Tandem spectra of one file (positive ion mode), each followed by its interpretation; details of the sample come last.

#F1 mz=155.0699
pico 58.0653 intens. 22 | pico 67.0542 intens. 10 = C5H7+ loss of C3H4O3 | pico 71.0490 intens. 4 | pico 72.9370 intens. 43 | pico 81.0697 intens. 26 = C6H9+ loss of C2H2O3 | pico 85.0646 intens. 34 = C5H9O+ loss of C3H2O2 | pico 86.0598 intens. 13 | pico 86.0963 intens. 4 | pico 90.9474 intens. 19 | pico 91.0540 intens. 6 = C7H7+ loss of CH2O2 + H2O | pico 93.0696 intens. 6 = C7H9+ loss of CH2O3 | pico 95.0489 intens. 23 = C6H7O+ loss of C2H4O2 | pico 95.0853 intens. 5 | pico 108.9580 intens. 5 | pico 109.0281 intens. 24 = C6H5O2+ loss of C2H6O | pico 109.0645 intens. 100 = C7H9O+ loss of CH2O2 | pico 109.1009 intens. 7 | pico 110.0678 intens. 5 | pico 112.0460 intens. 6 | pico 113.0594 intens. 13 = C6H9O2+ loss of C2H2O | pico 113.9634 intens. 98 | pico 127.0386 intens. 21 = C6H7O3+ loss of C2H4 | pico 127.0750 intens. 12 = C7H11O2+ loss of CO | pico 128.1066 intens. 10 | pico 131.9739 intens. 62 | pico 137.0230 intens. 34 | pico 137.0594 intens. 38 = C8H9O2+ loss of H2O | pico 155.0698 intens. 59 = C8H11O3+ precursor
Assignment: Ion C8H11O3+, likely [M+H]+ of C8H10O3; structure open. Estimated probability 0.74. Eluted at 101 s.

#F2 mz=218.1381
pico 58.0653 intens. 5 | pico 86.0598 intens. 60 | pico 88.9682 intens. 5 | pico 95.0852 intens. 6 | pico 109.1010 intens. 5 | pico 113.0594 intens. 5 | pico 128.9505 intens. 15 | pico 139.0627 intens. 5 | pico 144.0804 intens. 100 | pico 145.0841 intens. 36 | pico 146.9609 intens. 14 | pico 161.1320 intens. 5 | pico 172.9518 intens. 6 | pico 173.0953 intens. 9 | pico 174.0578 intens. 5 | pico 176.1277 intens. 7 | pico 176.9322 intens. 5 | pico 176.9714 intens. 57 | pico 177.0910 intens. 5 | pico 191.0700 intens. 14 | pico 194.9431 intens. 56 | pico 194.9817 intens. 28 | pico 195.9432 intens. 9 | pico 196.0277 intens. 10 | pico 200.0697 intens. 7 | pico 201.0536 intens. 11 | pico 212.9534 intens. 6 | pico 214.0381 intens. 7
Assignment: Composition C10H20NO4+; not identified further. Some main peaks are unassigned, so the spectrum may be mixed. Eluted at 101 s.

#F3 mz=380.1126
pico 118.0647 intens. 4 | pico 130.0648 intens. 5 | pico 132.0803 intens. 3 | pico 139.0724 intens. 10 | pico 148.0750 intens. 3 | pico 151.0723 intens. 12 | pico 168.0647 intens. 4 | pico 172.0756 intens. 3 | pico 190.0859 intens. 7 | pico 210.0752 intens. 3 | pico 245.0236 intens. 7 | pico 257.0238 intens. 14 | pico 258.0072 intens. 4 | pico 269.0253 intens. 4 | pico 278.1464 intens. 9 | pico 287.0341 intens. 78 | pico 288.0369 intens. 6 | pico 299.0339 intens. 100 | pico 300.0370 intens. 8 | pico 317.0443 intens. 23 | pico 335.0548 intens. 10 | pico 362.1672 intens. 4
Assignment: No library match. No formula scored well. Eluted at 102 s.

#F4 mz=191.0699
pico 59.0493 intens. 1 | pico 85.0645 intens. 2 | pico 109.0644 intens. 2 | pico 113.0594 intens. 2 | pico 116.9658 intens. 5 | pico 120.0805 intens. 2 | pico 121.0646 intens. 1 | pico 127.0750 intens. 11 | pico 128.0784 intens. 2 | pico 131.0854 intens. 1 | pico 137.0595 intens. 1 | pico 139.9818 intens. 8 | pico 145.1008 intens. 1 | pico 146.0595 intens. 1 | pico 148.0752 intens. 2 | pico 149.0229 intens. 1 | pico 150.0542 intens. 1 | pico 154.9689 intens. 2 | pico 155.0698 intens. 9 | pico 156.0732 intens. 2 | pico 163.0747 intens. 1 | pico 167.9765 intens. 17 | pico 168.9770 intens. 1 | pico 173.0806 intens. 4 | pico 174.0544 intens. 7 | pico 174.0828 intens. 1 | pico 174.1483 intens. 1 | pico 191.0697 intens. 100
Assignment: Ion formula probably C11H11O3+. A better scan would help confirm this. Eluted at 102 s.

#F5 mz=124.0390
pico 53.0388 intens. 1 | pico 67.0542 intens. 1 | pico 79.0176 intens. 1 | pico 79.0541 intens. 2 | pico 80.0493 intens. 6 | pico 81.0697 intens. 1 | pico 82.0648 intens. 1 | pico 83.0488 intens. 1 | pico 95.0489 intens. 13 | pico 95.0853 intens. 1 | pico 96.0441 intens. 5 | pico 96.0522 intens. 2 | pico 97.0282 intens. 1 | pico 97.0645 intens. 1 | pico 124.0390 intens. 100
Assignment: Ion C6H6NO2+, likely [M+H]+ of C6H5NO2; structure open. Eluted at 103 s.

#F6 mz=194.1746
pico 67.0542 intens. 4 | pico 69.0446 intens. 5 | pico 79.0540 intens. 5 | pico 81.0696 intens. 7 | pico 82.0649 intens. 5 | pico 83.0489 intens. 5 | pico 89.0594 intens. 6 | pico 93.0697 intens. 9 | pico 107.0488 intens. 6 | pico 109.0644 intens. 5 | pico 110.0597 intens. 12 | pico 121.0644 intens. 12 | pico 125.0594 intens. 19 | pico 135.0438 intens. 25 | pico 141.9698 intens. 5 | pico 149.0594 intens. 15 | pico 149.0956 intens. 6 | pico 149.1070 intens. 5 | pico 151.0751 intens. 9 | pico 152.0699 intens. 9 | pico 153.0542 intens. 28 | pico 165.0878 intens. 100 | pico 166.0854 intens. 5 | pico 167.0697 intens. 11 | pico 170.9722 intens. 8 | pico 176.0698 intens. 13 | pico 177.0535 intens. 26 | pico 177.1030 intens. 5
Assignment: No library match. No formula scored well. Eluted at 103 s.

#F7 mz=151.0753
pico 67.0541 intens. 3 = C5H7+ loss of C4H4O2 | pico 79.0540 intens. 3 = C6H7+ loss of C3H4O2 | pico 81.0333 intens. 2 | pico 81.0697 intens. 4 = C6H9+ loss of C3H2O2 | pico 84.0554 intens. 4 | pico 91.0540 intens. 30 = C7H7+ loss of C2H4O2 | pico 93.0696 intens. 2 | pico 95.0489 intens. 8 = C6H7O+ loss of C3H4O | pico 95.0853 intens. 5 = C7H11+ loss of C2O2 | pico 100.0240 intens. 2 | pico 105.0696 intens. 9 = C8H9+ loss of CH2O2 | pico 107.0488 intens. 2 | pico 107.0852 intens. 3 = C8H11+ loss of CO2 | pico 109.0644 intens. 4 = C7H9O+ loss of C2H2O | pico 109.1010 intens. 2 | pico 110.0597 intens. 65 | pico 119.0488 intens. 35 = C8H7O+ loss of CH4O | pico 122.0597 intens. 5 | pico 123.0439 intens. 3 = C7H7O2+ loss of C2H4 | pico 123.0800 intens. 9 = C8H11O+ loss of CO | pico 128.0189 intens. 7 | pico 133.0645 intens. 4 = C9H9O+ loss of H2O | pico 133.1008 intens. 3 | pico 134.0598 intens. 2 | pico 136.0515 intens. 3 | pico 137.0594 intens. 5 = C8H9O2+ loss of CH2 | pico 151.0746 intens. 100 = C9H11O2+ precursor
Assignment: Composition C9H11O2+; not identified further. Estimated probability 0.91. Eluted at 104 s.
Candidates, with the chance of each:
  2-Methoxy-4-vinylphenol, C=Cc1ccc(O)c(OC)c1 as [M+H]+ 0.08
  4-(1-hydroxyethyl)-2-methoxyphenol, COc1cc(C(C)O)ccc1O as [M+H-H2O]+ 0.05
  other 0.87

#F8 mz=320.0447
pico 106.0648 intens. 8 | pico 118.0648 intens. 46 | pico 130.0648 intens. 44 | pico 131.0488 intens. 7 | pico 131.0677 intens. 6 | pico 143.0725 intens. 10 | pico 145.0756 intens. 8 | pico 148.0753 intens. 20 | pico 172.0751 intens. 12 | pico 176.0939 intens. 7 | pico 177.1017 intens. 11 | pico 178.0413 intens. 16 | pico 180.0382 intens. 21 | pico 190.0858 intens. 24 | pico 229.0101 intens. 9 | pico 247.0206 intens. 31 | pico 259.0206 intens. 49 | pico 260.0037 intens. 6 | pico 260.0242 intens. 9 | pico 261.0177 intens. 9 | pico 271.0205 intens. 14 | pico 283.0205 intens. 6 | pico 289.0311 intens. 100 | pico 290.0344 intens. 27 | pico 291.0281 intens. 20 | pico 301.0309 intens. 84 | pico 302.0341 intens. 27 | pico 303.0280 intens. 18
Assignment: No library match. No formula scored well. Small ions: 145.0756 C9H9N2+, 130.0648 C9H8N+, 118.0648 C8H8N+, 106.0648 C7H8N+. Eluted at 104 s.

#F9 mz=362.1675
pico 261.1201 intens. 6 = C12H18N2NaO3+ loss of C4H7NO2 | pico 278.1468 intens. 8 = C12H21N3NaO3+ loss of C4H4O2 | pico 316.1619 intens. 8 = C15H23N3NaO3+ loss of CH2O2 | pico 344.1569 intens. 100 = C16H23N3NaO4+ loss of H2O | pico 345.1601 intens. 11 | pico 362.1674 intens. 54 = C16H25N3NaO5+ precursor
Assignment: Ion C16H25N3NaO5+, likely [M+Na]+ of C16H25N3O5; structure open. Likely class: Carboxylic acids and derivatives. Estimated probability 0.88. Eluted at 105 s.

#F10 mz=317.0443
pico 102.0911 intens. 39 = C5H12NO+ | pico 106.0648 intens. 6 = C7H8N+ | pico 118.0648 intens. 30 = C8H8N+ loss of C5H7Cl2NO3 | pico 123.1165 intens. 9 | pico 130.0648 intens. 30 = C9H8N+ loss of C4H7Cl2NO3 | pico 143.0725 intens. 6 | pico 145.0757 intens. 6 = C9H9N2+ loss of C4H6Cl2O3 | pico 148.0753 intens. 15 = C9H10NO+ loss of C4H5Cl2NO2 | pico 172.0752 intens. 8 = C11H10NO+ loss of C2H5Cl2NO2 | pico 176.0934 intens. 6 | pico 177.1019 intens. 7 = C10H13N2O+ loss of C3H2Cl2O2 | pico 178.0413 intens. 27 = C10H9ClN+ loss of C3H6ClNO3 | pico 190.0858 intens. 19 = C11H12NO2+ loss of C2H3Cl2NO | pico 191.0365 intens. 6 = C10H8ClN2+ loss of C3H7ClO3 | pico 216.1223 intens. 6 | pico 220.0518 intens. 6 = C12H11ClNO+ loss of CH4ClNO2 | pico 221.0468 intens. 5 = C11H10ClN2O+ loss of C2H5ClO2 | pico 227.0131 intens. 8 = C10H9Cl2N2+ loss of C3H6O3 | pico 233.0471 intens. 5 = C12H10ClN2O+ loss of CH5ClO2 | pico 245.0235 intens. 28 = C10H11Cl2N2O+ loss of C3H4O2 | pico 257.0236 intens. 44 = C11H11Cl2N2O+ loss of C2H4O2 | pico 258.0075 intens. 6 = C11H10Cl2NO2+ loss of C2H5NO | pico 269.0236 intens. 12 = C12H11Cl2N2O+ loss of CH4O2 | pico 281.0236 intens. 6 = C13H11Cl2N2O+ loss of 2 H2O | pico 287.0340 intens. 100 = C12H13Cl2N2O2+ loss of CH2O | pico 288.0371 intens. 8 | pico 299.0339 intens. 87 = C13H13Cl2N2O2+ loss of H2O | pico 300.0372 intens. 7
Assignment: Ion C13H15Cl2N2O3+, likely [M+H]+ of C13H14Cl2N2O3; structure open. Estimated probability 0.87. Eluted at 105 s.

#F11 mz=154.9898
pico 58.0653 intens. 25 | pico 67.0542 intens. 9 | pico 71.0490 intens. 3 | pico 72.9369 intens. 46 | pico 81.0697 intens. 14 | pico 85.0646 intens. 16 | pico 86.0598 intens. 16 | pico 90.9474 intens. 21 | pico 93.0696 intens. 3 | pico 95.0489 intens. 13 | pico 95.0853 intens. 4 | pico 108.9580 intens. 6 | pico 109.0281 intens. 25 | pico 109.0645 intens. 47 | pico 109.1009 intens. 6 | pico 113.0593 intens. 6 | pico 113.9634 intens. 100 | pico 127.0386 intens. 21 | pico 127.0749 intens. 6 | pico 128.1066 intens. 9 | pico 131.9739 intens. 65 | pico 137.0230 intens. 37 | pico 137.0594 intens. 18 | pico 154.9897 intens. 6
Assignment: Reads as iron adduct ion (FeC4H7N2O+). Estimated probability 0.93. Eluted at 106 s.

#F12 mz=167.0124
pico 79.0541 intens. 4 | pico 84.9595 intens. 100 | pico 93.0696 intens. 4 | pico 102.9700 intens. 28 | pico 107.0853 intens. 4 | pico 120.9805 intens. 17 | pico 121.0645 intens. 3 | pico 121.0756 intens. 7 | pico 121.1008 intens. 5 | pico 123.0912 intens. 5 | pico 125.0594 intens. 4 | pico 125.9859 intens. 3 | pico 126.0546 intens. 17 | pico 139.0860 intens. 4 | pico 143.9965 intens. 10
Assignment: Reads as calcium adduct ion (CaC5H7N2O2+). Estimated probability 0.89. Eluted at 107 s.

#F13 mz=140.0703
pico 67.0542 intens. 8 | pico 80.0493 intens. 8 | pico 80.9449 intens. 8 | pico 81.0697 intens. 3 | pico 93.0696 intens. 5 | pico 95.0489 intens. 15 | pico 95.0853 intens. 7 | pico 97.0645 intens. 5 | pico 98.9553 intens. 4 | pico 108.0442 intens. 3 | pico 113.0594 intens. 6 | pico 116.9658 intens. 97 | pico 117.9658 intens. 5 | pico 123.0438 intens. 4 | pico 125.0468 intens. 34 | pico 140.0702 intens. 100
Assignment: Ion C7H10NO2+, likely [M+H]+ of C7H9NO2; structure open. Eluted at 108 s.

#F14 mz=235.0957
pico 82.0286 intens. 11 | pico 90.0102 intens. 18 | pico 118.0051 intens. 18 | pico 122.0597 intens. 22 | pico 139.0168 intens. 13 | pico 145.0164 intens. 11 | pico 147.1164 intens. 10 = C11H15+ loss of C2O4 | pico 157.1007 intens. 15 = C12H13+ loss of CH2O4 | pico 159.1165 intens. 14 | pico 161.0957 intens. 25 = C11H13O+ loss of C2H2O3 | pico 164.0701 intens. 54 | pico 172.0101 intens. 13 | pico 174.0669 intens. 11 = C11H10O2+• | pico 175.0747 intens. 33 = C11H11O2+ loss of C2H4O2 | pico 175.1112 intens. 19 | pico 185.0595 intens. 16 = C12H9O2+ loss of CH6O2 | pico 185.0955 intens. 11 | pico 185.9856 intens. 17 | pico 189.0903 intens. 35 = C12H13O2+ loss of CH2O2 | pico 189.1267 intens. 14 | pico 191.0697 intens. 24 = C11H11O3+ loss of C2H4O | pico 193.0488 intens. 20 = C10H9O4+ loss of C3H6 | pico 194.9906 intens. 16 | pico 203.9961 intens. 60 | pico 207.0647 intens. 17 = C11H11O4+ loss of C2H4 | pico 213.0013 intens. 16 | pico 217.0851 intens. 100 = C13H13O3+ loss of H2O | pico 235.0959 intens. 66 = C13H15O4+ precursor
Assignment: Ion C13H15O4+, likely [M+H]+ of C13H14O4; structure open. Estimated probability 0.89. Eluted at 108 s.

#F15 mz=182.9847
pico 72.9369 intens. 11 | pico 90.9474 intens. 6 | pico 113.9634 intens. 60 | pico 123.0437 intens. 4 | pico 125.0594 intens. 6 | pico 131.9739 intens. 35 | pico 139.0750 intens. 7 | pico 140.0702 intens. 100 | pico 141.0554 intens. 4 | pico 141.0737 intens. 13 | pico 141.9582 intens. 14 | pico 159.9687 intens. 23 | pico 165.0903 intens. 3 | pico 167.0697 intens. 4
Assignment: Reads as iron adduct ion (FeC5H7N2O2+). A better scan would help confirm this. Estimated probability 0.92. Eluted at 109 s.

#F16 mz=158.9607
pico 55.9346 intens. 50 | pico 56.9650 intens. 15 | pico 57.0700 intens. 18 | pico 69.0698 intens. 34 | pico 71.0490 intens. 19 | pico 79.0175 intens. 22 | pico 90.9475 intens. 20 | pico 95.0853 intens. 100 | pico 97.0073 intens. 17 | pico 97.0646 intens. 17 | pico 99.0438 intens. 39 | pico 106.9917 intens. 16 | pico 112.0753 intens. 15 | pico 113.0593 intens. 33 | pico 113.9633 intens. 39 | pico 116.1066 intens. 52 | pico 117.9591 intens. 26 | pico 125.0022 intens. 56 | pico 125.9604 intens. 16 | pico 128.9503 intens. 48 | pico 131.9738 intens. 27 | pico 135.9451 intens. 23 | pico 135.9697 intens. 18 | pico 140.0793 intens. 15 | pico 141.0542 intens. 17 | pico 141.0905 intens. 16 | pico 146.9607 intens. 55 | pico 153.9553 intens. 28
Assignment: Reads as iron adduct ion (FeC3H5NO3+). Estimated probability 0.97. Eluted at 110 s.

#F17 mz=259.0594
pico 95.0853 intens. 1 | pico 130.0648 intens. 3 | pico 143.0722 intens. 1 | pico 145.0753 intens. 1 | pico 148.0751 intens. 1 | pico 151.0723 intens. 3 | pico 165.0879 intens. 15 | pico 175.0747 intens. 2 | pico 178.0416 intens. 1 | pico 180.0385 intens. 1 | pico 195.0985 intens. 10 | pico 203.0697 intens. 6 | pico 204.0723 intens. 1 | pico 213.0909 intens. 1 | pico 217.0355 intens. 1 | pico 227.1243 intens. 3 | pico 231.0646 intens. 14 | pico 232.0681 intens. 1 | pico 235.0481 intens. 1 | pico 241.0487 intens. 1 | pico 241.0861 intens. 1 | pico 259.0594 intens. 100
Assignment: Composition C14H11O5+; not identified further. A better scan would help confirm this. Eluted at 112 s.

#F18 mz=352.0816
pico 118.0648 intens. 7 = C8H8N+ | pico 130.0647 intens. 8 = C9H8N+ | pico 148.0752 intens. 4 | pico 172.0752 intens. 4 | pico 178.0413 intens. 8 = C10H9ClN+ loss of C3H11ClN2O4 | pico 190.0857 intens. 10 = C11H12NO2+ loss of C2H8Cl2N2O2 | pico 220.0516 intens. 4 | pico 227.0125 intens. 3 | pico 245.0236 intens. 10 = C10H11Cl2N2O+ loss of C3H9NO3 | pico 257.0236 intens. 21 = C11H11Cl2N2O+ loss of C2H9NO3 | pico 258.0054 intens. 4 | pico 269.0234 intens. 5 = C12H11Cl2N2O+ loss of CH9NO3 | pico 281.0234 intens. 3 | pico 287.0340 intens. 92 = C12H13Cl2N2O2+ loss of CH7NO2 | pico 288.0369 intens. 7 | pico 299.0338 intens. 100 = C13H13Cl2N2O2+ loss of 2 H2O + NH3 | pico 300.0372 intens. 8 | pico 317.0443 intens. 15 = C13H15Cl2N2O3+ loss of H2O + NH3
Assignment: Tentatively CC(=O)Nc1ccc(C(O)C(CO)NC(=O)C(Cl)Cl)cc1 (C13H16Cl2N2O4, [M+NH4]+). Likely class: Benzene and substituted derivatives. Estimated probability 0.67. Eluted at 113 s.
Candidates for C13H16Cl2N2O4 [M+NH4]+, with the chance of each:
  CC(=O)Nc1ccc(C(O)C(CO)NC(=O)C(Cl)Cl)cc1 0.67
  CC(=O)Nc1cccc(C(O)C(CO)NC(=O)C(Cl)Cl)c1 (in silico) 0.03
  other 0.30

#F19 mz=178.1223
pico 58.0653 intens. 16 = C3H8N+ loss of C8H8O | pico 81.0696 intens. 2 = C6H9+ loss of C5H7NO | pico 88.0214 intens. 2 | pico 91.0540 intens. 9 = C7H7+ loss of C4H9NO | pico 95.0489 intens. 3 = C6H7O+ loss of C5H9N | pico 95.0854 intens. 2 = C7H11+ loss of C4H5NO | pico 105.0696 intens. 4 = C8H9+ loss of C3H7NO | pico 106.0649 intens. 4 = C7H8N+ loss of C4H8O | pico 118.0648 intens. 4 = C8H8N+ loss of C3H8O | pico 119.0489 intens. 39 = C8H7O+ loss of C3H9N | pico 119.0852 intens. 3 = C9H11+ loss of C2H5NO | pico 122.0960 intens. 2 = C8H12N+ loss of C3H4O | pico 132.0441 intens. 8 | pico 132.0804 intens. 16 = C9H10N+ loss of C2H6O | pico 133.0644 intens. 8 = C9H9O+ loss of C2H7N | pico 133.1008 intens. 3 = C10H13+ loss of CH3NO | pico 135.0437 intens. 2 | pico 136.0753 intens. 4 = C8H10NO+ loss of C3H6 | pico 137.0595 intens. 6 | pico 147.0439 intens. 3 | pico 150.0909 intens. 14 = C9H12NO+ loss of C2H4 | pico 151.0749 intens. 2 | pico 155.9747 intens. 4 | pico 160.0390 intens. 5 | pico 160.0752 intens. 49 | pico 161.0592 intens. 11 | pico 161.0786 intens. 3 | pico 178.1221 intens. 100 = C11H16NO+ precursor
Assignment: Ion C11H16NO+, likely [M]+ of C11H16NO; structure open. Estimated probability 0.72. Eluted at 113 s.
Candidates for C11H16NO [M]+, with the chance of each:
  (2-formylphenyl)methyl-trimethylazanium, C[N+](C)(C)Cc1ccccc1C=O 0.12
  (3-formylphenyl)methyl-trimethylazanium, C[N+](C)(C)Cc1cccc(C=O)c1 0.05
  trimethyl(phenacyl)azanium, C[N+](C)(C)CC(=O)c1ccccc1 0.03
  other 0.80

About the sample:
Species: Alternaria
MS platform: Q Exactive
Time: 3 weeks
Method: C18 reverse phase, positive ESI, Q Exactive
Material: fungal culture extract
Extract: ethyl acetate
Dataset: Chemical and Genetic Fungal Diversity
